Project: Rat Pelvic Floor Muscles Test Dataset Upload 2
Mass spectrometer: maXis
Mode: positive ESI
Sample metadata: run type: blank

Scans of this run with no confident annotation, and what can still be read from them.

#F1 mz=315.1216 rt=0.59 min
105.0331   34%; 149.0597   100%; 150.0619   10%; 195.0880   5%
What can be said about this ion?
[M+H]+ of C18H18O5, probably Diethylene glycol dibenzoate, O=C(OCCOCCOC(=O)c1ccccc1)c1ccccc1.
Possible structures for C18H18O5 [M+H]+ (probability): Diethylene glycol dibenzoate, O=C(OCCOCCOC(=O)c1ccccc1)c1ccccc1 72%; something else 28%
Peak formulas, by exact mass: 149.0597 C9H9O2+; 105.0331 C7H5O+ benzoyl

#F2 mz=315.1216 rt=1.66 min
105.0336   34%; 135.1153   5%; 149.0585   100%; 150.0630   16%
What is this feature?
Best ion formula, uncertain: C18H19O5+. Another ion of the same compound would help confirm this.
Peak formulas, by exact mass: 149.0585 C9H9O2+; 105.0336 C7H5O+

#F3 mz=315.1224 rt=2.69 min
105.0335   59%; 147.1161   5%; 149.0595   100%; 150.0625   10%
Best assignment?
[M+H]+ of C18H18O5, probably Diethylene glycol dibenzoate, O=C(OCCOCCOC(=O)c1ccccc1)c1ccccc1.
Possible structures for C18H18O5 [M+H]+ (probability): Diethylene glycol dibenzoate, O=C(OCCOCCOC(=O)c1ccccc1)c1ccccc1 72%; something else 28%
Peak formulas, by exact mass: 149.0595 C9H9O2+; 147.1161 C11H15+; 105.0335 C7H5O+ benzoyl

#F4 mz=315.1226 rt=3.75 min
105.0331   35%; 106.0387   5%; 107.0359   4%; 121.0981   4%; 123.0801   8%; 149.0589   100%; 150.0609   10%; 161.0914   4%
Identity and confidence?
[M+H]+ of C18H18O5, probably Diethylene glycol dibenzoate, O=C(OCCOCCOC(=O)c1ccccc1)c1ccccc1.
Possible structures for C18H18O5 [M+H]+ (probability): Diethylene glycol dibenzoate, O=C(OCCOCCOC(=O)c1ccccc1)c1ccccc1 71%; something else 29%
Peak formulas, by exact mass: 149.0589 C9H9O2+; 123.0801 C8H11O+; 105.0331 C7H5O+ benzoyl

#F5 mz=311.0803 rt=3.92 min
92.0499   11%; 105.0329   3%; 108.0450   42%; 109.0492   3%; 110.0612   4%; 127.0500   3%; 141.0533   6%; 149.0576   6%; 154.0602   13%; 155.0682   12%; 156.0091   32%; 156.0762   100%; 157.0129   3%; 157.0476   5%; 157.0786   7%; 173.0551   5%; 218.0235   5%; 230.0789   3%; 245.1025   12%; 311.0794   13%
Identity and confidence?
[M+H]+ of C12H14N4O4S, probably Sulfadimethoxine, COc1cc(NS(=O)(=O)c2ccc(N)cc2)nc(OC)n1. Likely class: Benzene and substituted derivatives.
Possible structures for C12H14N4O4S [M+H]+ (probability): Sulfadimethoxine, COc1cc(NS(=O)(=O)c2ccc(N)cc2)nc(OC)n1 78%; sulphamoprine, COc1cc(OC)nc(NS(=O)(=O)c2ccc(N)cc2)n1 9%; Sulfadoxine, COc1ncnc(NS(=O)(=O)c2ccc(N)cc2)c1OC 5%; something else 8%
Peak formulas, by exact mass: 311.0794 C12H15N4O4S+ precursor; 245.1025 C12H13N4O2+ (loss of H2O2S); 173.0551 C6H9N2O4+; 156.0762 C6H10N3O2+; 156.0091 C4H4N4OS+•; 155.0682 C6H9N3O2+•; 154.0602 C6H8N3O2+; 141.0533 C7H9O3+; 108.0450 C6H6NO+; 92.0499 C6H6N+

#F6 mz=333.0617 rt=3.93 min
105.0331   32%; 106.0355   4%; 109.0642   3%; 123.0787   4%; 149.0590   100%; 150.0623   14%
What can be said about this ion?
[M+Na]+ of C12H14N4O4S, probably Sulfadimethoxine, COc1cc(NS(=O)(=O)c2ccc(N)cc2)nc(OC)n1. Likely class: Benzene and substituted derivatives. Another ion of the same compound would help confirm this.
Peak formulas, by exact mass: 149.0590 C9H9O2+; 105.0331 C7H5O+

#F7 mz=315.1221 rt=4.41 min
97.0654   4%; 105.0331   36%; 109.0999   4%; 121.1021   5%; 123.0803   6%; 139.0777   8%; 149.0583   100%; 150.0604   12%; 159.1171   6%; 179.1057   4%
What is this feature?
[M+H]+ of C18H18O5, probably Diethylene glycol dibenzoate, O=C(OCCOCCOC(=O)c1ccccc1)c1ccccc1. This scan alone may not settle the call.
Possible structures for C18H18O5 [M+H]+ (probability): Diethylene glycol dibenzoate, O=C(OCCOCCOC(=O)c1ccccc1)c1ccccc1 80%; something else 20%
Peak formulas, by exact mass: 179.1057 C11H15O2+; 159.1171 C12H15+; 149.0583 C9H9O2+; 123.0803 C8H11O+; 109.0999 C8H13+; 105.0331 C7H5O+ benzoyl; 97.0654 C6H9O+

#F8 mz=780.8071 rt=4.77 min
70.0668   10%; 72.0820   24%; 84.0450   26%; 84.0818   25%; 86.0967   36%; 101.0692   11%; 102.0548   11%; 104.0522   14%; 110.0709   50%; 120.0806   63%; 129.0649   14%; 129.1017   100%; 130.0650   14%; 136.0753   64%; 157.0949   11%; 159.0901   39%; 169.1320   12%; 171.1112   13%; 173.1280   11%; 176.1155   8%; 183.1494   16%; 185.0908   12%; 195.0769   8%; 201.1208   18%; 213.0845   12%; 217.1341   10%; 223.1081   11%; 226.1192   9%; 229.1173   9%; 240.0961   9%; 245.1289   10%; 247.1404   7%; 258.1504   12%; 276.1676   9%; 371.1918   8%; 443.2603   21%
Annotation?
Low-mass fragments fit 173.1280 C8H17N2O2+, 136.0753 C8H10NO+, 130.0650 C9H8N+, 129.1017 C6H13N2O+, 120.0806 C8H10N+, 110.0709 C5H8N3+, 102.0548 C4H8NO2+. Commonly read as 136.0753 (tyrosine immonium), 120.0806 (phenylalanine immonium), 110.0709 (histidine immonium), though other structures fit. No formula scored well. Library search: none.

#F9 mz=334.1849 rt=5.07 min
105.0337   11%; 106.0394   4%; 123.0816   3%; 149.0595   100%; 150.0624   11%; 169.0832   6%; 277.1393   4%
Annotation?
Best ion formula, uncertain: C15H28NO7+. This spectrum alone may not be enough to confirm it.
Peak formulas, by exact mass: 149.0595 C9H9O2+; 105.0337 C7H5O+

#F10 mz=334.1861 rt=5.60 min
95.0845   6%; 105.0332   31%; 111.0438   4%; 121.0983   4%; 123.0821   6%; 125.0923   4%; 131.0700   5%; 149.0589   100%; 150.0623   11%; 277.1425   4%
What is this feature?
Low-mass fragments fit 131.0700 C6H11O3+. No formula scored well. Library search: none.

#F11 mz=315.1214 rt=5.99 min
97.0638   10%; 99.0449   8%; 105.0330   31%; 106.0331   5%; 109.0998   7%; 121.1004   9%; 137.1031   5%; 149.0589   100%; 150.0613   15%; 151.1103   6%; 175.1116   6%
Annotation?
Likely Diethylene glycol dibenzoate, O=C(OCCOCCOC(=O)c1ccccc1)c1ccccc1 or a close isomer (C18H18O5, [M+H]+).
Possible structures for C18H18O5 [M+H]+ (probability): Diethylene glycol dibenzoate, O=C(OCCOCCOC(=O)c1ccccc1)c1ccccc1 41%; something else 59%
Peak formulas, by exact mass: 175.1116 C12H15O+; 149.0589 C9H9O2+; 121.1004 C9H13+; 105.0330 C7H5O+; 97.0638 C6H9O+

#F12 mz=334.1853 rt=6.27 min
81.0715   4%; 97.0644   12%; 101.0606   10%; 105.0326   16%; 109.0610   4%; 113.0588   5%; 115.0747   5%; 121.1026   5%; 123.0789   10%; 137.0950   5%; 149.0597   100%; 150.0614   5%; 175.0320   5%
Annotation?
Low-mass fragments fit 97.0644 C6H9O+. Tentative formulas, best first: C15H28NO7+ (score 0.23, explains 38%). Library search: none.

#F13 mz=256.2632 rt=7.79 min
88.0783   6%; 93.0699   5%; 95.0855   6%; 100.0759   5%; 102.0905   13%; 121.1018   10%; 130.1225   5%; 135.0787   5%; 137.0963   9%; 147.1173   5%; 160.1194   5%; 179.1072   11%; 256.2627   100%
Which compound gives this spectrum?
Ion C16H34NO+, likely [M+H]+ of C16H33NO; structure open. Likely class: Fatty Acyls. This scan alone may not settle the call.
Possible structures for C16H33NO [M+H]+ (probability): Palmitamide, CCCCCCCCCCCCCCCC(N)=O 30%; something else 70%
Peak formulas, by exact mass: 256.2627 C16H34NO+ precursor; 130.1225 C7H16NO+; 121.1018 C9H13+; 102.0905 C5H12NO+; 100.0759 C5H10NO+; 95.0855 C7H11+; 93.0699 C7H9+

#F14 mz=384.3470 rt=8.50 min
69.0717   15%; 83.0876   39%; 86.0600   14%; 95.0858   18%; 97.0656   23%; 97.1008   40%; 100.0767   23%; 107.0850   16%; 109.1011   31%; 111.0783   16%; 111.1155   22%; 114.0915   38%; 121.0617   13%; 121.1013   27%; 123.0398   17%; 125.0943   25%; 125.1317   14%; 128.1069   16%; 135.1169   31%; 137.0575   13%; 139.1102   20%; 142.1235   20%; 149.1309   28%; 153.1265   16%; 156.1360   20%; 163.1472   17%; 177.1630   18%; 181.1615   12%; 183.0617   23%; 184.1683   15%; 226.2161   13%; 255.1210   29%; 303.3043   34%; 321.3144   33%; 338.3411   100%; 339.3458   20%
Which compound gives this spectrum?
Best ion formula, uncertain: C23H46NO3+. This scan alone may not settle the call.
Peak formulas, by exact mass: 338.3411 C22H44NO+ (loss of CH2O2); 321.3144 C22H41O+ (loss of CH5NO2); 303.3043 C22H39+ (loss of CH7NO3); 226.2161 C14H28NO+; 184.1683 C11H22NO+; 177.1630 C13H21+; 163.1472 C12H19+; 153.1265 C10H17O+; 135.1169 C10H15+; 128.1069 C7H14NO+; 125.1317 C9H17+; 121.1013 C9H13+; 114.0915 C6H12NO+; 111.1155 C8H15+; 109.1011 C8H13+; 107.0850 C8H11+; 97.1008 C7H13+; 95.0858 C7H11+; 86.0600 C4H8NO+

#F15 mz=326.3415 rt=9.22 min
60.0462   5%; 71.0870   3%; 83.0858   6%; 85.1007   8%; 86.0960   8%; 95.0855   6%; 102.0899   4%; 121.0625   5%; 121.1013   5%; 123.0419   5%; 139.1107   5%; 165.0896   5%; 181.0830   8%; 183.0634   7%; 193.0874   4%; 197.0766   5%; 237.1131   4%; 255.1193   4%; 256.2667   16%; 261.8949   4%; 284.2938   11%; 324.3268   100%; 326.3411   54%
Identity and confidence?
Best ion formula, uncertain: C21H44NO+.

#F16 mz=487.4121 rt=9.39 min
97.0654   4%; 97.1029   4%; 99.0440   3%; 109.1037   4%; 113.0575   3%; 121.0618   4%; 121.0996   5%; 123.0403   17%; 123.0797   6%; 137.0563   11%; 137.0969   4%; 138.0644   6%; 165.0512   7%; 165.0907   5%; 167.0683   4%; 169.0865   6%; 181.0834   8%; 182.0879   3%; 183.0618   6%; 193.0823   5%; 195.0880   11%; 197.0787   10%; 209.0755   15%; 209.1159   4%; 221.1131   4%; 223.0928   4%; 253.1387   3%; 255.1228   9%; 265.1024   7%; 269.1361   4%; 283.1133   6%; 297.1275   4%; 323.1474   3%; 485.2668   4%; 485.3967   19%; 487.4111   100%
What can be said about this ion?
Best ion formula, uncertain: C32H55O3+. This scan alone may not settle the call.
